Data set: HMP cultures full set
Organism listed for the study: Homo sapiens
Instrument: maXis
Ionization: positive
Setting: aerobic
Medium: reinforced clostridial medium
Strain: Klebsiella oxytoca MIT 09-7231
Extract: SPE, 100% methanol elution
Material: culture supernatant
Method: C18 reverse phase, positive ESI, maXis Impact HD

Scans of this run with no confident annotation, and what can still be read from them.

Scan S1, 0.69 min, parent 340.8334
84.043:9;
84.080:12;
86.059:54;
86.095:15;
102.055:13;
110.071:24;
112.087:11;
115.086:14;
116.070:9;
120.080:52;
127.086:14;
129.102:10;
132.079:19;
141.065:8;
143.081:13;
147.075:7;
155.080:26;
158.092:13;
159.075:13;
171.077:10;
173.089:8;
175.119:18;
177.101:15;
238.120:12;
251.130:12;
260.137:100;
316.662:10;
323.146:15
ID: By mass alone: 116.070 C5H10NO2+, 115.086 C5H11N2O+, 102.055 C4H8NO2+, 86.095 C5H12N+, 86.059 C4H8NO+, 84.080 C5H10N+.

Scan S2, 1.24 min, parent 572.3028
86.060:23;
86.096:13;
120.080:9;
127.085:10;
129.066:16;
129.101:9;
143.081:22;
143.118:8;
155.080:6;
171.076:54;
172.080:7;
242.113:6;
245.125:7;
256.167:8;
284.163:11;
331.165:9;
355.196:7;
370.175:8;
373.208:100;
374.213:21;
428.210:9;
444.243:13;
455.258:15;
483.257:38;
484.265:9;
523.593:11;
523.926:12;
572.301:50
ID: By mass alone: 143.118 C7H15N2O+, 143.081 C6H11N2O2+, 86.096 C5H12N+, 86.060 C4H8NO+.

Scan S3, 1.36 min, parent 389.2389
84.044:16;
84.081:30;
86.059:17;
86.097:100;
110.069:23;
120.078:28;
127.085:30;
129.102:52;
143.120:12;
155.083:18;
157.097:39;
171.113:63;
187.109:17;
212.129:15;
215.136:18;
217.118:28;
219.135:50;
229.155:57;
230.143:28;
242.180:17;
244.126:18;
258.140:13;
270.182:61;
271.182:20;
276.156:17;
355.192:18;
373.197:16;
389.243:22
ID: Likely formula C17H32N4O6 ([M+H]+, ion C17H33N4O6+). A better scan would help confirm this.
Peak formulas, by exact mass: 84.044 C4H6NO+; 84.081 C5H10N+; 86.059 C4H8NO+; 86.097 C5H12N+; 127.085 C6H11N2O+; 157.097 C7H13N2O2+; 171.113 C8H15N2O2+; 187.109 C11H13N3+•; 212.129 C11H18NO3+; 217.118 C9H17N2O4+; 219.135 C9H19N2O4+; 229.155 C11H21N2O3+; 276.156 C11H22N3O5+; 389.243 C17H33N4O6+ precursor

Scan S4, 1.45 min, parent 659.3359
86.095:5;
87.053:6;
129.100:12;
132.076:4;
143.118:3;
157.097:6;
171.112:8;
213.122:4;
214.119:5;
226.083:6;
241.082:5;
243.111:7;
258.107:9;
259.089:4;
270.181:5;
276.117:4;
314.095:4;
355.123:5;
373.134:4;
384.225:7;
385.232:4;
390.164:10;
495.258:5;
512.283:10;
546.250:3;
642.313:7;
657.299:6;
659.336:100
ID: Likely formula C27H46N8O11 ([M+H]+, ion C27H47N8O11+). A better scan would help confirm this.
Peak formulas, by exact mass: 86.095 C5H12N+; 132.076 C4H10N3O2+; 143.118 C7H15N2O+; 157.097 C7H13N2O2+; 171.112 C8H15N2O2+; 213.122 C10H17N2O3+; 214.119 C9H16N3O3+; 258.107 C10H16N3O5+; 270.181 C13H24N3O3+; 276.117 C10H18N3O6+; 373.134 C14H21N4O8+; 659.336 C27H47N8O11+ precursor

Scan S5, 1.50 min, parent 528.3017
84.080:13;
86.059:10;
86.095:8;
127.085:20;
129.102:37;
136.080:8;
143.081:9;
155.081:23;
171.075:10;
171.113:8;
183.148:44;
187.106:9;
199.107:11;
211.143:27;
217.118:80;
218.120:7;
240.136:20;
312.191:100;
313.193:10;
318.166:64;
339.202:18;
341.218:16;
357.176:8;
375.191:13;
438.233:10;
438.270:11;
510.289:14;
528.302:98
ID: Likely formula C24H41N5O8 ([M+H]+, ion C24H42N5O8+).
Peak formulas, by exact mass: 84.080 C5H10N+; 86.059 C4H8NO+; 86.095 C5H12N+; 127.085 C6H11N2O+; 143.081 C6H11N2O2+; 155.081 C7H11N2O2+; 171.075 C7H11N2O3+; 171.113 C8H15N2O2+; 183.148 C10H19N2O+; 199.107 C9H15N2O3+; 211.143 C11H19N2O2+; 217.118 C9H17N2O4+; 312.191 C15H26N3O4+; 318.166 C13H24N3O6+; 357.176 C15H25N4O6+; 438.233 C20H32N5O6+; 438.270 C21H36N5O5+; 510.289 C24H40N5O7+; 528.302 C24H42N5O8+ precursor

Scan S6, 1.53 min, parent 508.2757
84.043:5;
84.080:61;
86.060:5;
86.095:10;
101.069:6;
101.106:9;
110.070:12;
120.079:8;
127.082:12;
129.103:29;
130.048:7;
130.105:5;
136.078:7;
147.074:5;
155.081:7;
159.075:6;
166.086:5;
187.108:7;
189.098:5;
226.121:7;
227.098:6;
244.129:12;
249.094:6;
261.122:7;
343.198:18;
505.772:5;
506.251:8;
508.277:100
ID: By mass alone: 101.106 C5H13N2+, 86.095 C5H12N+, 86.060 C4H8NO+, 84.080 C5H10N+.

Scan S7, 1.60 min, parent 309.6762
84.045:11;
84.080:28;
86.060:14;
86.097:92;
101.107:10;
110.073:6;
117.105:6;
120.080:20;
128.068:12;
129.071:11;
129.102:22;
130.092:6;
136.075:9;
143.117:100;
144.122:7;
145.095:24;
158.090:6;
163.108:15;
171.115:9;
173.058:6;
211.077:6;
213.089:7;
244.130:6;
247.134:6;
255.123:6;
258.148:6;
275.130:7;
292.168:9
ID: By mass alone: 101.107 C5H13N2+, 86.097 C5H12N+, 86.060 C4H8NO+, 84.080 C5H10N+, 84.045 C4H6NO+.

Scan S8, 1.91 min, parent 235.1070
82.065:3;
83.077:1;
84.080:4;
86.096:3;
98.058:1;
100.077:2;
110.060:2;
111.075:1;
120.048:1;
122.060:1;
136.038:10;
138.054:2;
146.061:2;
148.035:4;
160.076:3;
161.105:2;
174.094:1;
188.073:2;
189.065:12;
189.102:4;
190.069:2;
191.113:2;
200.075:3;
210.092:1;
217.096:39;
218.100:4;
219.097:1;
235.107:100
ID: [M+H]+ of C12H14N2O3; a weak lead is Kleboxymycin, O=C1c2cccc(O)c2NC(O)C2CCCN12 or something close to it.
Peak formulas, by exact mass: 82.065 C5H8N+; 84.080 C5H10N+; 110.060 C6H8NO+; 136.038 C7H6NO2+; 138.054 C7H8NO2+; 160.076 C10H10NO+; 189.065 C10H9N2O2+; 189.102 C11H13N2O+; 217.096 C12H13N2O2+; 235.107 C12H15N2O3+ precursor
Structure candidates for C12H14N2O3 [M+H]+, most likely first: Kleboxymycin, O=C1c2cccc(O)c2NC(O)C2CCCN12, p=43%; other, p=57%

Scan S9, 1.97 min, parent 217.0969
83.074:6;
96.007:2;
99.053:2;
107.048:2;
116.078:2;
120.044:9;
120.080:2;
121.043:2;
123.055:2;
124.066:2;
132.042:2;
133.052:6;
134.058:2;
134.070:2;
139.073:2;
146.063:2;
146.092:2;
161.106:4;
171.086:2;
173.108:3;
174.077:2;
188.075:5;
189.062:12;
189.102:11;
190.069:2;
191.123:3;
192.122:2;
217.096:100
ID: Best ion formula, uncertain: C12H13N2O2+.

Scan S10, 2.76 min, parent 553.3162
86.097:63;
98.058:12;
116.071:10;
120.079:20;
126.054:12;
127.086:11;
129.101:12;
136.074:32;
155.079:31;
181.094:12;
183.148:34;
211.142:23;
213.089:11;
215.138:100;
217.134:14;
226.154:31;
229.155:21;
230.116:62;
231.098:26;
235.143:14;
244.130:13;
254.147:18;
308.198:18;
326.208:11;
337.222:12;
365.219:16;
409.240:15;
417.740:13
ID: By mass alone: 116.071 C5H10NO2+, 86.097 C5H12N+.

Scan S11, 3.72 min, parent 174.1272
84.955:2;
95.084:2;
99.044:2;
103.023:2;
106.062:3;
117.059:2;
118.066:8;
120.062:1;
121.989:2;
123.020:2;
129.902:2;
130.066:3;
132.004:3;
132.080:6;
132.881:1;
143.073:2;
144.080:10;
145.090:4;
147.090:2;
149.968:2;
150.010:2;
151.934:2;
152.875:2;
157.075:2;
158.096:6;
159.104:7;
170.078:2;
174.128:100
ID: Tentatively 2,2,4-Trimethyl-1,2-dihydroquinoline, CC1=CC(C)(C)Nc2ccccc21 (C12H15N, [M+H]+).
